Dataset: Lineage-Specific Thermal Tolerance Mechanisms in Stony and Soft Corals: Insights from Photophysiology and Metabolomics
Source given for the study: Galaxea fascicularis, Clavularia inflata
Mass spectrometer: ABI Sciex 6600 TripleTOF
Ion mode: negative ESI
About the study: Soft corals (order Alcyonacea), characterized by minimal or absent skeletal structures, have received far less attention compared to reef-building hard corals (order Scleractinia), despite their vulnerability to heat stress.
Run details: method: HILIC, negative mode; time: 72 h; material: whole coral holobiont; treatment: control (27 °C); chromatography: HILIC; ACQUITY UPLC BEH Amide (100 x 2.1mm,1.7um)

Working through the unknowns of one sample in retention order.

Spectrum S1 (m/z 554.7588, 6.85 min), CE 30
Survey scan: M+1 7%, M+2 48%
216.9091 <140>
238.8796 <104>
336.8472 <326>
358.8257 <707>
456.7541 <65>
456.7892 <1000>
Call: Reads as inorganic or metal-containing ion. (p = 0.80)

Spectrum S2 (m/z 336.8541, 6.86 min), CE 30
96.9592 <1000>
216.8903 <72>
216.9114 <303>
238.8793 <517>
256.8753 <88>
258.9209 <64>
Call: Reads as inorganic or metal-containing ion. (p = 0.80)

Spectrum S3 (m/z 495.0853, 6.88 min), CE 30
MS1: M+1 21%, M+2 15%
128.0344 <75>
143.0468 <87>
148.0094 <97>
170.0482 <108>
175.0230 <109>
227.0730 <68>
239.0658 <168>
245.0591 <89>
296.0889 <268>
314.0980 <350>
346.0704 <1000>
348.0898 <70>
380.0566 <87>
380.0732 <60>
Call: Likely formula C16H24N4O10S2 ([M-H]-, ion C16H23N4O10S2-). (p = 0.83).
Candidates for C16H24N4O10S2 [M-H]-, with the chance of each: CC(=O)NC(CCC(=O)NC(CSSCC(NC=O)C(=O)O)C(=O)NCC(=O)O)C(=O)O (in silico): 16%; other: 84%
Fragment ions: 245.0591 C9H13N2O4S-; 170.0482 C4H12NO4S-; 143.0468 C5H7N2O3-; 128.0344 C5H6NO3-

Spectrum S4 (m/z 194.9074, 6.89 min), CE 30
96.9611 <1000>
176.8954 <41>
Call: Reads as inorganic or metal-containing ion. (p = 0.80) The spectrum may be mixed.

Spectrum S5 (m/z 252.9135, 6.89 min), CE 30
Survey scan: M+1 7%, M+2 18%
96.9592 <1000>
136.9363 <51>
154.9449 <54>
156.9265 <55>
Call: Reads as inorganic or metal-containing ion. (p = 0.80)

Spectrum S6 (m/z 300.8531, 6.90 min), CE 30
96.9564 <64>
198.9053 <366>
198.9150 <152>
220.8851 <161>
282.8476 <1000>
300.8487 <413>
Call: Reads as inorganic or metal-containing ion. (p = 0.80)

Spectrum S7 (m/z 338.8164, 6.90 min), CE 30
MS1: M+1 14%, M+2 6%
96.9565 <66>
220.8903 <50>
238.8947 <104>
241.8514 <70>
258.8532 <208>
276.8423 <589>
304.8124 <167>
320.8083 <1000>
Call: Reads as inorganic or metal-containing ion. (p = 0.80)

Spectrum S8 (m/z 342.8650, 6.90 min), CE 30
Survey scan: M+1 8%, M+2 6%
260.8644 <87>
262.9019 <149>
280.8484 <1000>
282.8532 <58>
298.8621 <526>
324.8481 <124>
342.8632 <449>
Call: Reads as inorganic or metal-containing ion. (p = 0.80)

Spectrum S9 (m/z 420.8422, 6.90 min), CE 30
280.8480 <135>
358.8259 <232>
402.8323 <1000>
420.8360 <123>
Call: Reads as inorganic or metal-containing ion. (p = 0.80)

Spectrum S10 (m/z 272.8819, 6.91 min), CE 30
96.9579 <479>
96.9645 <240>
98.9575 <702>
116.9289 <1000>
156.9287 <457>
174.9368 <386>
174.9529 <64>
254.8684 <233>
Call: Reads as inorganic or metal-containing ion. (p = 0.80)

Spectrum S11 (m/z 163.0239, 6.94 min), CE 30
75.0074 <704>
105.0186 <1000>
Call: Likely formula C5H8O6 ([M-H]-, ion C5H7O6-). A better scan would help confirm this. (p = 0.92).
Candidates for C5H8O6 [M-H]-, with the chance of each: 2-(carboxymethoxymethoxy)acetic acid, O=C(O)COCOCC(=O)O: 12%; 2-(carboxymethoxy)-3-hydroxypropanoic acid, O=C(O)COC(CO)C(=O)O: 3%; 3-(carboxymethoxy)-2-hydroxypropanoic acid, O=C(O)COCC(O)C(=O)O: 3%; other: 82%
Fragment ions: 105.0186 C3H5O4- (loss of C2H2O2); 75.0074 C2H3O3- (loss of C3H4O3)

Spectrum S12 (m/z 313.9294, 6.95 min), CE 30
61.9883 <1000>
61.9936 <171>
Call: Reads as inorganic or metal-containing ion. A better scan would help confirm this. (p = 0.78)

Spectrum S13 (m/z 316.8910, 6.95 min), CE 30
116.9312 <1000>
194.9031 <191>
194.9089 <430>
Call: Reads as inorganic or metal-containing ion. A better scan would help confirm this. (p = 0.78) The spectrum may be mixed.

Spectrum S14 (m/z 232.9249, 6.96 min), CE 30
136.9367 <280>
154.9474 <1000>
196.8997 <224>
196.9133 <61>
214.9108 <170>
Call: Reads as inorganic or metal-containing ion. (p = 0.80) The spectrum may be mixed.

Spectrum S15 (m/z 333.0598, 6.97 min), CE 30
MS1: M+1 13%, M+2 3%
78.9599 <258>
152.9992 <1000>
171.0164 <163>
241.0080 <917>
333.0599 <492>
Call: The ion is C9H18O11P-. A better scan would help confirm this. Much of the strong signal is not assigned to this ion.

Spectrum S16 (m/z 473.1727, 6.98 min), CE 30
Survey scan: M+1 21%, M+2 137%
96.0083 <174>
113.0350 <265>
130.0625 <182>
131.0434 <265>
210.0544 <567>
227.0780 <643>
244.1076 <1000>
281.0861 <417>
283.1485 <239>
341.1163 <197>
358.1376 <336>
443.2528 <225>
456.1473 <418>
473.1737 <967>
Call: Likely formula C16H26N8O9 ([M-H]-, ion C16H25N8O9-). A better scan would help confirm this. (p = 0.91).
Candidates for C16H26N8O9 [M-H]-, with the chance of each: NCC(=O)NCC(=O)NC(CC(N)=O)C(=O)NC(CC(N)=O)C(=O)NC(CC(N)=O)C(=O)O: 7%; NC(=O)CC(N)C(=O)NC(CC(N)=O)C(=O)NC(CC(N)=O)C(=O)NC(CC(N)=O)C(=O)O (in silico): 5%; NC(=O)CC(N)C(=O)NCC(=O)NCC(=O)NC(CC(N)=O)C(=O)NC(CC(N)=O)C(=O)O: 5%; NCC(=O)NCC(=O)NCC(=O)NCC(=O)NCC(=O)NCC(=O)NCC(=O)NCC(=O)O: 4%; NCC(=O)NCC(=O)NCC(=O)NCC(=O)NC(CC(N)=O)C(=O)NC(CC(N)=O)C(=O)O: 3%; other: 76%
Fragment ions: 473.1737 C16H25N8O9- (precursor); 456.1473 C16H22N7O9- (loss of NH3); 358.1376 C13H20N5O7-; 244.1076 C13H14N3O2-; 130.0625 C4H8N3O2-; 113.0350 C4H5N2O2-; 96.0083 C4H2NO2-

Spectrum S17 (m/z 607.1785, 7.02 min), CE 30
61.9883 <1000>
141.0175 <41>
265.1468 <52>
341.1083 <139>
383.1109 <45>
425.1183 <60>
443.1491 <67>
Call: Ranked ion formulas (unconfirmed): C27H31N2O14- (score 0.13, explains 92%). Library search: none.

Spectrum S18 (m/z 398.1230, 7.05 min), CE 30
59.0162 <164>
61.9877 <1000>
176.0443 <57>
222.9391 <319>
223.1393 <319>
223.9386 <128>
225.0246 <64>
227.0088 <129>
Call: Tentative composition C21H20NO7-. A better scan would help confirm this. (p = 0.70)

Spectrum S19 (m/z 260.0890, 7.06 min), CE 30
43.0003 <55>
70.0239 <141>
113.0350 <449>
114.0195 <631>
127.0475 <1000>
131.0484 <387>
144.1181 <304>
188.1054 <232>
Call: Likely formula C9H15N3O6 ([M-H]-, ion C9H14N3O6-). Likely class: Carboxylic acids and derivatives. (p = 0.83).
Candidates for C9H15N3O6 [M-H]-, with the chance of each: aspartylglutamine, NC(=O)CCC(NC(=O)C(N)CC(=O)O)C(=O)O: 34%; glu-asn, NC(=O)CC(NC(=O)C(N)CCC(=O)O)C(=O)O: 17%; gamma-Glutamylasparagine, NC(=O)CC(NC(=O)CCC(N)C(=O)O)C(=O)O: 11%; other: 38%
Fragment ions: 188.1054 C7H14N3O3- (loss of C2O3); 114.0195 C4H4NO3-; 113.0350 C4H5N2O2-

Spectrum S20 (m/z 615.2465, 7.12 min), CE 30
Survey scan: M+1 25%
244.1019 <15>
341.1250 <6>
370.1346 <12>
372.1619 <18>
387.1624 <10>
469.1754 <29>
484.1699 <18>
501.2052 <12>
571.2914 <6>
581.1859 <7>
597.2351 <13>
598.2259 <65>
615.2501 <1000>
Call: Precursor loses H2O to 597.2351. Ranked ion formulas (unconfirmed): C38H35N2O6- (score 0.09, explains 89%). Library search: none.

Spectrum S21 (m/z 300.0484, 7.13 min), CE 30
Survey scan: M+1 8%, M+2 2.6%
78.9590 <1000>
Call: Likely N-Acetyl-glucosamine 1-phosphate, CC(=O)NC1C(OP(=O)(O)O)OC(CO)C(O)C1O or a close isomer (C8H16NO9P, [M-H]-). (p = 0.79).
Candidates for C8H16NO9P [M-H]-, with the chance of each: N-Acetyl-glucosamine 1-phosphate, CC(=O)NC1C(OP(=O)(O)O)OC(CO)C(O)C1O: 21%; CC(=O)C1(OP(=O)(O)O)OC(CO)C(O)C(O)C1N: 4%; CC(=O)NC1C(O)C(CO)OC(OP(=O)(O)O)C1O: 3%; other: 72%
Fragment ions: 78.9590 O3P-

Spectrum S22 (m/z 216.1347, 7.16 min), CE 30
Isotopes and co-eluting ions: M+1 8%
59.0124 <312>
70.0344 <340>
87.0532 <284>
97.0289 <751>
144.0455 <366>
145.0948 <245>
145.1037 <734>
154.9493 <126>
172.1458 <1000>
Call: Likely formula C9H19N3O3 ([M-H]-, ion C9H18N3O3-). Much of the strong signal is not assigned to this ion.

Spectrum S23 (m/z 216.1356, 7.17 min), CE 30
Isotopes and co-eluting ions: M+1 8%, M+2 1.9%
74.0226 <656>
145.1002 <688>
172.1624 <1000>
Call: The ion is C9H18N3O3-. A better scan would help confirm this. Much of the strong signal is not assigned to this ion.

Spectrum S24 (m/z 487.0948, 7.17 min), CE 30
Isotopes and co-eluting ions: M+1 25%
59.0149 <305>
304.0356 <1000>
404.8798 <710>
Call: [M-H]- of C14H26N4O11P2; a weak lead is Citicoline, C[N+](C)(C)CCOP(=O)(O)OP(=O)([O-])OCC1OC(n2ccc(N)nc2=O)C(O)C1O or something close to it. Likely class: Pyrimidine nucleotides. A better scan would help confirm this. (p = 0.58).
Candidates for C14H26N4O11P2 [M-H]-, with the chance of each: Citicoline, C[N+](C)(C)CCOP(=O)(O)OP(=O)([O-])OCC1OC(n2ccc(N)nc2=O)C(O)C1O: 41%; other: 59%
Fragment ions: 59.0149 C2H3O2-

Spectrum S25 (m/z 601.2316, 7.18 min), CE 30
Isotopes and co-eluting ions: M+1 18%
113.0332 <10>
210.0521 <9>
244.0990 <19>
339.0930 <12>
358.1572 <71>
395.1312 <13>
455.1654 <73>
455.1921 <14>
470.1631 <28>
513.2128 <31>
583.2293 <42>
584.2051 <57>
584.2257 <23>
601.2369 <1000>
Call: Precursor loses NH3 to 584.2051. Ranked ion formulas (unconfirmed): C32H36F3N2O4S- (score 0.31, explains 100%). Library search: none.

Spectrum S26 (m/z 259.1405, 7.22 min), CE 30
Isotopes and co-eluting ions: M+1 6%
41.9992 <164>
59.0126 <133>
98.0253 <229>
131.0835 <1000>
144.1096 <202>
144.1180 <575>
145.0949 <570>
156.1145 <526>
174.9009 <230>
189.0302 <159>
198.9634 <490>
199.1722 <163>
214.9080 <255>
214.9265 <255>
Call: Fragments with one fitting formula: 98.0253 C4H4NO2-, 59.0126 C2H3O2-. No confident formula. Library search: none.

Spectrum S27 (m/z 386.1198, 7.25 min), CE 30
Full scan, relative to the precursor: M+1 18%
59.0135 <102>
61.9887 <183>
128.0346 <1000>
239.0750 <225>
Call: Tentative composition C15H20N3O9-. A better scan would help confirm this. (p = 0.79).
Fragment ions: 128.0346 C5H6NO3-; 59.0135 C2H3O2-

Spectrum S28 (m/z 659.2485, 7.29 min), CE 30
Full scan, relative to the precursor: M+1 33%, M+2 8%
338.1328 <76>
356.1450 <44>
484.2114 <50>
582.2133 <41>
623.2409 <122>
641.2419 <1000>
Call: Likely formula C26H40N6O14 ([M-H]-, ion C26H39N6O14-). (p = 0.76).
Fragment ions: 641.2419 C26H37N6O13- (loss of H2O)

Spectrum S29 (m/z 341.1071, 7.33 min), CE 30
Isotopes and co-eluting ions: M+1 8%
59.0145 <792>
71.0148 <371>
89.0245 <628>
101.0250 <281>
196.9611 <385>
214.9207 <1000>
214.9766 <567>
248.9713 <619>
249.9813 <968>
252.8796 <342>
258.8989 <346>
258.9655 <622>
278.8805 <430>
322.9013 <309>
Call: Tentative composition C12H21O11-. Much of the strong signal is not assigned to this ion.
